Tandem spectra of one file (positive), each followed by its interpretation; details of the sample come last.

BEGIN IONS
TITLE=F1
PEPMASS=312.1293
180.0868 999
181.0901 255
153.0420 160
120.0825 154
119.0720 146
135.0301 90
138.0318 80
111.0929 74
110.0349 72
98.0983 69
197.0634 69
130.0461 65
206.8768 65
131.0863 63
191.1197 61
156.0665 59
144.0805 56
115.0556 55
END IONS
Tentatively N2,N2-Dimethylguanosine, CN(C)c1nc2c(ncn2C2OC(CO)C(O)C2O)c(=O)[nH]1 or a related isomer (C12H17N5O5, [M+H]+). Eluted at 2.3 min.
Fragment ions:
110.0349 C4H4N3O+
119.0720 C8H9N+•
135.0301 C5H3N4O+ loss of C7H15NO4
144.0805 C10H10N+ loss of C2H8N4O5
153.0420 C7H7NO3+•
180.0868 C6H14NO5+ loss of C6H4N4
Candidates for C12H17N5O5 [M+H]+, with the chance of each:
N2,N2-Dimethylguanosine, CN(C)c1nc2c(ncn2C2OC(CO)C(O)C2O)c(=O)[nH]1 (0.34)
not listed (0.66)

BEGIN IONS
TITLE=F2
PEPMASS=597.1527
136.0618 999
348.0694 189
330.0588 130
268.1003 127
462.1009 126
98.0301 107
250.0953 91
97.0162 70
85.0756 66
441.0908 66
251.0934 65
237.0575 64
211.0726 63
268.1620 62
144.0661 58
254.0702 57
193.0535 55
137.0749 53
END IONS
C20H26N10O10P+; most likely C20H25N10O10P as [M+H]+. No structure assigned. Likely class: Purine nucleotides. This scan alone may not settle the call. Eluted at 2.3 min.
Fragment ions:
85.0756 C4H9N2+
136.0618 C5H6N5+
144.0661 C6H10NO3+
Candidates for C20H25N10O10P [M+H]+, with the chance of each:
Nc1ncnc2c1ncn2C1OC(COP(=O)(O)OC2C(CO)OC(n3cnc4c(N)ncnc43)C2O)C(O)C1O (0.35)
Nc1ncnc2c1ncn2C1OC(COP(=O)(O)OC2C(O)C(CO)OC2n2cnc3c(N)ncnc32)C(O)C1O (0.09)
not listed (0.56)

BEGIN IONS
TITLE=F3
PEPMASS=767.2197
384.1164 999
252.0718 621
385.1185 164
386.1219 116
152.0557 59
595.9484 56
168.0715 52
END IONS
Likely S-N6-succinyladenosine, O=C(O)CC(Nc1ncnc2c1ncn2C1OC(CO)C(O)C1O)C(=O)O (C14H17N5O8, [2M+H]+). Another ion of the same compound would help confirm this. Eluted at 2.4 min.

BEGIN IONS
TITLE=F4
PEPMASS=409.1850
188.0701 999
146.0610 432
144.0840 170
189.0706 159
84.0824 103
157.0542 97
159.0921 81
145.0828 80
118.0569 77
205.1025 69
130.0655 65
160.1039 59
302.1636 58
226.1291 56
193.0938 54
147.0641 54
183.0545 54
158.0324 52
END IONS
Small ions: 159.0921 C10H11N2+, 130.0655 C9H8N+. Eluted at 2.4 min.

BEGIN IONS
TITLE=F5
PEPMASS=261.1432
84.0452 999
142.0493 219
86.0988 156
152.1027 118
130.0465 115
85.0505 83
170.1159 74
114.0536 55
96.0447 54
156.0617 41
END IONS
C11H21N2O5+; most likely C11H20N2O5 as [M+H]+. No structure assigned. This scan alone may not settle the call. Eluted at 2.4 min.
Fragment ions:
84.0452 C4H6NO+ loss of C7H15NO4
96.0447 C5H6NO+ loss of C6H15NO4
142.0493 C6H8NO3+ loss of C5H13NO2

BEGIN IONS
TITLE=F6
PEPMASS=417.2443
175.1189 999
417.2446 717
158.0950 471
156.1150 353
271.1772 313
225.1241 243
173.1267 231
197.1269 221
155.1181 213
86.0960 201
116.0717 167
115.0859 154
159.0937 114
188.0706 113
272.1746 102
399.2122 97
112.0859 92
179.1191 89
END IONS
Ion formula probably C17H33N6O6+. Eluted at 2.4 min.
Fragment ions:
86.0960 C5H12N+
112.0859 C5H10N3+
115.0859 C5H11N2O+
155.1181 C8H15N2O+
175.1189 C6H15N4O2+
188.0706 C11H10NO2+
197.1269 C8H15N5O+•
225.1241 C11H17N2O3+ loss of C6H16N4O3
271.1772 C12H23N4O3+ loss of C5H10N2O3
272.1746 C16H22N3O+ loss of CH11N3O5
417.2446 C17H33N6O6+ precursor
Candidates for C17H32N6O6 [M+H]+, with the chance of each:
CC(C)CC(NC(=O)CCC(N)C(=O)O)C(=O)NC(CCCN=C(N)N)C(=O)O (0.20)
glutamylisoleucylarginine, CCC(C)C(NC(=O)C(N)CCC(=O)O)C(=O)NC(CCCN=C(N)N)C(=O)O (0.07)
glutamylleucylarginine, CC(C)CC(NC(=O)C(N)CCC(=O)O)C(=O)NC(CCCN=C(N)N)C(=O)O (0.03)
CCC(C)C(NC(=O)C(N)C(C)C(=O)O)C(=O)NC(CCCN=C(N)N)C(=O)O (in silico) (0.03)
not listed (0.67)

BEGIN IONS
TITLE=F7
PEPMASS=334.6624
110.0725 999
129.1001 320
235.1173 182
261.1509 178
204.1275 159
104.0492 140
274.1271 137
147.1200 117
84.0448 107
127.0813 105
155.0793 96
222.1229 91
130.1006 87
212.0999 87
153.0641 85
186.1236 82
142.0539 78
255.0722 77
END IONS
Small ions: 104.0492 C7H6N+, 84.0448 C4H6NO+. Eluted at 2.5 min.

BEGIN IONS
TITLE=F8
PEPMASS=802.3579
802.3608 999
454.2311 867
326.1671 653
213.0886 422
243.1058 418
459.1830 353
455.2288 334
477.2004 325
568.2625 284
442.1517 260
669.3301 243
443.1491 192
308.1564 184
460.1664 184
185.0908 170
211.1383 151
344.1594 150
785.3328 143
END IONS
Losses from the precursor: NH3 to 785.3328. Eluted at 2.6 min.

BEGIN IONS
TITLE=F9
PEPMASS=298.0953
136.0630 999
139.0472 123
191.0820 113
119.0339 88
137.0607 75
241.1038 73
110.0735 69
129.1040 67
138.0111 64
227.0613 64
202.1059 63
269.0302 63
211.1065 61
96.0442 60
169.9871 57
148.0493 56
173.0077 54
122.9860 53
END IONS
[M+H]+ of C11H15N5O3S; best candidate, uncertain: 5'-methylthioadenosine, CSCC1OC(n2cnc3c(N)ncnc32)C(O)C1O. This scan alone may not settle the call. Eluted at 2.7 min.
Fragment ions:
96.0442 C5H6NO+
136.0630 C7H8N2O+•
138.0111 C5H4N3S+ loss of C6H12N2O3
191.0820 C10H11N2O2+ loss of CH5N3OS
Candidates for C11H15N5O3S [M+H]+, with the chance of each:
5'-methylthioadenosine, CSCC1OC(n2cnc3c(N)ncnc32)C(O)C1O (0.65)
not listed (0.35)

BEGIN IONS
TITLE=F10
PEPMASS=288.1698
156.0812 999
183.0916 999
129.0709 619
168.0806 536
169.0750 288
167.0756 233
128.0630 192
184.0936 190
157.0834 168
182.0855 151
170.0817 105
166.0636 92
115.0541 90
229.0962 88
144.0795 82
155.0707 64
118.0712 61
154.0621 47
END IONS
Small ions: 156.0812 C11H10N+, 115.0541 C9H7+. Eluted at 3.0 min.

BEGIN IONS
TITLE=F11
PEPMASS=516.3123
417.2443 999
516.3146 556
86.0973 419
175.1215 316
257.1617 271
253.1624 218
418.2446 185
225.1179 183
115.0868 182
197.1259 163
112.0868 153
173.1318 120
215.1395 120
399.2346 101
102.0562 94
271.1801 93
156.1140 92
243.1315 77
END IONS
C22H42N7O7+; most likely C22H41N7O7 as [M+H]+. No structure assigned. Eluted at 3.4 min.
Fragment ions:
86.0973 C5H12N+
112.0868 C5H10N3+
115.0868 C5H11N2O+
173.1318 C13H17+
215.1395 C10H19N2O3+
253.1624 C7H21N6O4+
271.1801 C17H23N2O+
399.2346 C17H31N6O5+ loss of C5H11NO2
417.2443 C17H33N6O6+ loss of C5H9NO
418.2446 C21H32N5O4+ loss of CH10N2O3
516.3146 C22H42N7O7+ precursor

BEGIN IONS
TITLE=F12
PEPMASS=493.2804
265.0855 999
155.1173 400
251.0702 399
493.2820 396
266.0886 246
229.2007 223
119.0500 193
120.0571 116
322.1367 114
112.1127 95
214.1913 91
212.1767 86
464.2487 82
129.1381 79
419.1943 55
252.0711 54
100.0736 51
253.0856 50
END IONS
Tentatively O=C1C2c3cc(ccc3OC2c2ccc(O)cc2)C2CC(O)=NCCCN1CCCCNCCCN2 or a related isomer (C28H36N4O4, [M+H]+). Eluted at 3.4 min.
Fragment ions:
112.1127 C7H14N+
119.0500 C8H7O+
120.0571 C8H8O+•
129.1381 C7H17N2+
155.1173 C8H15N2O+
214.1913 C11H24N3O+
251.0702 C16H11O3+
253.0856 C16H13O3+
265.0855 C17H13O3+
419.1943 C25H27N2O4+ loss of C3H10N2
493.2820 C28H37N4O4+ precursor
Candidates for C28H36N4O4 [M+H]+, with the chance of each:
O=C1C2c3cc(ccc3OC2c2ccc(O)cc2)C2CC(O)=NCCCN1CCCCNCCCN2 (0.35)
O=C1CC2NCCCNCCCCN(CCCN1)C(=O)C=Cc1ccc(O)c(c1)Oc1ccc2cc1 (0.12)
O=C1CC2NCCCNCCCCN(CCCN1)C(=O)C1c3c(cccc32)OC1c1ccc(O)cc1 (0.11)
O=C1CC2NCCCCNCCCN(CCCN1)C(=O)C1c3cc2ccc3OC1c1ccc(O)cc1 (0.06)
not listed (0.36)

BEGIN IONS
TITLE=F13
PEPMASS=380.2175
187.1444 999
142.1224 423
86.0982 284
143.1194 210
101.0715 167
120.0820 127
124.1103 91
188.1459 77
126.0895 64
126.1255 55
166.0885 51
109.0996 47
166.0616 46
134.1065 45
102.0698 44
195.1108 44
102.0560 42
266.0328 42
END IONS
C19H30N3O5+; most likely C19H29N3O5 as [M+H]+. No structure assigned. Likely class: Polypeptides. Eluted at 3.6 min.
Fragment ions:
101.0715 C4H9N2O+
142.1224 C8H16NO+
166.0616 C7H8N3O2+
187.1444 C9H19N2O2+ loss of C10H11NO3
Candidates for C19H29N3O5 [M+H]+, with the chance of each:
Thr-Leu-Phe, CC(C)CC(NC(=O)C(N)C(C)O)C(=O)NC(Cc1ccccc1)C(=O)O (0.12)
Thr-Ile-Phe, CCC(C)C(NC(=O)C(N)C(C)O)C(=O)NC(Cc1ccccc1)C(=O)O (0.11)
not listed (0.77)

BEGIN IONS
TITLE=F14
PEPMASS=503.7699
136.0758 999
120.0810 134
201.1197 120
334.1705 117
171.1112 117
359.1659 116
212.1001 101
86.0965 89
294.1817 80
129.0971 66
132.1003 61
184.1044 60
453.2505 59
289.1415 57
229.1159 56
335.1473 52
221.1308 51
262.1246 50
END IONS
Small ions: 136.0758 C8H10NO+, 120.0810 C8H10N+, 86.0965 C5H12N+. Eluted at 3.6 min.

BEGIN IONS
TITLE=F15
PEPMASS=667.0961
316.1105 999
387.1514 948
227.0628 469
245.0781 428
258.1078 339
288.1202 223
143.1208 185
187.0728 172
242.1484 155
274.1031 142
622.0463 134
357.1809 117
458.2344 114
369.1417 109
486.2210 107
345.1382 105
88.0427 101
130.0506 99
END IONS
Small ions: 130.0506 C5H8NO3+. Eluted at 3.6 min.

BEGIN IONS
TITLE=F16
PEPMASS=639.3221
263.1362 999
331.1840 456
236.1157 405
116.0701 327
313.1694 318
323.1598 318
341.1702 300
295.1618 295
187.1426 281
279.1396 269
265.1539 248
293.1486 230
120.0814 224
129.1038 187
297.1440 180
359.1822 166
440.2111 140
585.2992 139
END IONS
C30H47N4O11+; most likely C30H46N4O11 as [M+H]+. No structure assigned. Eluted at 3.6 min.
Fragment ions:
116.0701 C5H10NO2+
120.0814 C8H10N+
236.1157 C12H16N2O3+•
265.1539 C14H21N2O3+
293.1486 C15H21N2O4+
295.1618 C10H23N4O6+
297.1440 C14H21N2O5+
313.1694 C22H21N2+
323.1598 C16H23N2O5+
341.1702 C16H25N2O6+
359.1822 C16H27N2O7+
440.2111 C18H34NO11+ loss of C12H13N3
585.2992 C28H45N2O11+ loss of C2H2N2
Candidates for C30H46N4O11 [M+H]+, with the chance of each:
CC(C)CC(NC(=O)C(NCC(=O)C(O)C(O)C(O)CO)C(C)O)C(=O)NC(Cc1ccccc1)C(=O)N1CCCC1C(=O)O (in silico) (0.09)
CCC(C)C(NC(=O)C(NCC(=O)C(O)C(O)C(O)CO)C(C)O)C(=O)NC(Cc1ccccc1)C(=O)N1CCCC1C(=O)O (in silico) (0.09)
not listed (0.82)

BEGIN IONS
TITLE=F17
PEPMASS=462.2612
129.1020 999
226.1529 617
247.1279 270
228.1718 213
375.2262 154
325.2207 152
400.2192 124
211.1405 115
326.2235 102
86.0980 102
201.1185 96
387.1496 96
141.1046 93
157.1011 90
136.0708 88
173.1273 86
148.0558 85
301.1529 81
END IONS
Small ions: 157.1011 C12H13+. Eluted at 3.6 min.

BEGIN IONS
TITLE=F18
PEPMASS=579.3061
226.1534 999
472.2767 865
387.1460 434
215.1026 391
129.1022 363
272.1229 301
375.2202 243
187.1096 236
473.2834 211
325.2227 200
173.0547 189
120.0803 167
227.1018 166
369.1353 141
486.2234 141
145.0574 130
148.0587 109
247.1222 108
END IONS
Small ions: 173.0547 C6H9N2O4+, 129.1022 C6H13N2O+, 120.0803 C8H10N+. Eluted at 3.7 min.

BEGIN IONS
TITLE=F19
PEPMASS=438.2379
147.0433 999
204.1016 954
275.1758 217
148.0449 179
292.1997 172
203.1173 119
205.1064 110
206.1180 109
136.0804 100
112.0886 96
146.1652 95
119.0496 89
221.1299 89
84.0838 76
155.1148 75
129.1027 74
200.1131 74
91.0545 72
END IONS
Likely Dicoumaroyl Spermidine, O=C(C=Cc1ccc(O)cc1)NCCCCNCCCNC(=O)C=Cc1ccc(O)cc1 (C25H31N3O4, [M+H]+). Eluted at 3.7 min.
Fragment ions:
91.0545 C7H7+ benzyl/tropylium
119.0496 C8H7O+
129.1027 C6H13N2O+
146.1652 C7H20N3+
147.0433 C9H7O2+ coumaroyl acylium
203.1173 C12H15N2O+
204.1016 C12H14NO2+
206.1180 C12H16NO2+
275.1758 C16H23N2O2+ loss of C9H9NO2
Candidates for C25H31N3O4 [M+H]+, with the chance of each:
Dicoumaroyl Spermidine, O=C(C=Cc1ccc(O)cc1)NCCCCNCCCNC(=O)C=Cc1ccc(O)cc1 (0.78)
NCCCNCCCCN(C(=O)C=Cc1ccc(O)cc1)C(=O)C=Cc1ccc(O)cc1 (0.05)
O=C1CC(c2ccc(O)cc2)NCCCN(C(=O)C=Cc2ccc(O)cc2)CCCCN1 (0.04)
not listed (0.13)

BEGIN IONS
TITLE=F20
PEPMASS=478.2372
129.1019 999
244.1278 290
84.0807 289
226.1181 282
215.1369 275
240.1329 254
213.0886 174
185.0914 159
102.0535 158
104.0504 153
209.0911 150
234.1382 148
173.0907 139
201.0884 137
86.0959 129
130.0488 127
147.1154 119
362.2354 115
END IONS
Small ions: 86.0959 C5H12N+, 84.0807 C5H10N+. Eluted at 3.7 min.

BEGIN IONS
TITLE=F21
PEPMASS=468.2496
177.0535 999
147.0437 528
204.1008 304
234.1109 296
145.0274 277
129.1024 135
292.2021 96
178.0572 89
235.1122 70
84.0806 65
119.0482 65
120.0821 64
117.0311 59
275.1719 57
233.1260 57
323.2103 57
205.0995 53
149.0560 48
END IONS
Tentatively COc1cc(C=CC(=O)NCCCCNCCCNC(=O)C=Cc2ccc(O)cc2)ccc1O or a related isomer (C26H33N3O5, [M+H]+). Eluted at 3.8 min.
Fragment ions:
84.0806 C5H10N+
119.0482 C8H7O+
129.1024 C6H13N2O+
145.0274 C9H5O2+
147.0437 C9H7O2+
149.0560 C4H9N2O4+
204.1008 C12H14NO2+
292.2021 C16H26N3O2+ loss of C10H8O3
323.2103 C21H27N2O+ loss of C5H7NO4
Candidates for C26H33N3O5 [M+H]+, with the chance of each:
COc1cc(C=CC(=O)NCCCCNCCCNC(=O)C=Cc2ccc(O)cc2)ccc1O (0.06)
COc1cc(C=CC(=O)NCCCNCCCCNC(=O)C=Cc2ccc(O)cc2)ccc1O (0.05)
COc1cc(C=CC(=O)N(CCCCN)CCCNC(=O)C=Cc2ccc(O)cc2)ccc1O (0.04)
COc1cc(C=CC(=O)N(CCCN)CCCCNC(=O)C=Cc2ccc(O)cc2)ccc1O (0.04)
COc1cc(C=CC(=O)NCCCN(CCCCN)C(=O)C=Cc2ccc(O)cc2)ccc1O (0.03)
not listed (0.78)

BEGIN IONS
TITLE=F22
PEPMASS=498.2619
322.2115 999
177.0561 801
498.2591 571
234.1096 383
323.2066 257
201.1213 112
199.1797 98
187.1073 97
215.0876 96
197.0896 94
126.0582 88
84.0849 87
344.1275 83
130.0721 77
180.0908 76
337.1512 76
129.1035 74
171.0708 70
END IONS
[M+H]+ of C27H35N3O6; probably Di-feruloyl-spermidine, COc1cc(C=CC(=O)NCCCCNCCCNC(=O)C=Cc2ccc(O)c(OC)c2)ccc1O or a near isomer. This scan alone may not settle the call. Eluted at 3.8 min.
Fragment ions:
187.1073 C8H15N2O3+
199.1797 C11H23N2O+
322.2115 C17H28N3O3+ loss of C10H8O3
498.2591 C27H36N3O6+ precursor
Candidates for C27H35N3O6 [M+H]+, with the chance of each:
Di-feruloyl-spermidine, COc1cc(C=CC(=O)NCCCCNCCCNC(=O)C=Cc2ccc(O)c(OC)c2)ccc1O (0.44)
COc1cc(C=CC(=O)NCCCN(CCCCN)C(=O)C=Cc2ccc(O)c(OC)c2)ccc1O (0.08)
COc1cc(C=CC(=O)NCCCCN(CCCN)C(=O)C=Cc2ccc(O)c(OC)c2)ccc1O (0.06)
COc1cc(C=CC(=O)N(CCCCNCCCN)C(=O)C=Cc2ccc(O)c(OC)c2)ccc1O (0.03)
not listed (0.39)

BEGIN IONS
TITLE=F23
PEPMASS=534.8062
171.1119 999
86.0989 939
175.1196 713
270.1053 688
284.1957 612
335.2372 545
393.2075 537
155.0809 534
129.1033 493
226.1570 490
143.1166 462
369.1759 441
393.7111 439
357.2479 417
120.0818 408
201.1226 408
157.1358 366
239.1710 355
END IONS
Not annotated. Eluted at 3.8 min.

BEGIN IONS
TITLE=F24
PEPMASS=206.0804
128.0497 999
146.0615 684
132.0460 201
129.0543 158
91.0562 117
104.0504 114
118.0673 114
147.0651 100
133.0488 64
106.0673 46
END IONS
Ion formula probably C11H12NO3+. Possibly formed in the source. Eluted at 3.8 min.

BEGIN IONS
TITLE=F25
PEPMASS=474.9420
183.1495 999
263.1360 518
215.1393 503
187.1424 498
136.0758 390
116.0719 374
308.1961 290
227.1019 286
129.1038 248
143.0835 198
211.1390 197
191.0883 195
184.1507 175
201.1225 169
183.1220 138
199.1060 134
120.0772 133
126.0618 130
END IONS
Small ions: 136.0758 C8H10NO+. Eluted at 3.9 min.

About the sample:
Species: Mus musculus
Mass spectrometer: maXis
Material: ileum
Treatment: gavage of Tyrosocholic acid
Health: healthy
Extract: methanol-water (7:3)
Background: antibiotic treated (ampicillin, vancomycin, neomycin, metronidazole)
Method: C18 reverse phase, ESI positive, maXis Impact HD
Dataset: Antibiotic Mice All Tissue
